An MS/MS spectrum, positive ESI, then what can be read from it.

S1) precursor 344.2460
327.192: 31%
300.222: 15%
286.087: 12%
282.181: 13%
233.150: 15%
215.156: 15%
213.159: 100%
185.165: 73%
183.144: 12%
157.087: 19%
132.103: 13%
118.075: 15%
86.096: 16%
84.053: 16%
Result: Fragments with one fitting formula: 132.103 C6H14NO2+, 86.096 C5H12N+. tR 2.8 min.

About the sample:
Organism or sample type: Homo sapiens
Instrument: maXis
Preparation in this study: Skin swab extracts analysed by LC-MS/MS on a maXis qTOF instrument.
Material: skin swab extract
Data set: skin swabs
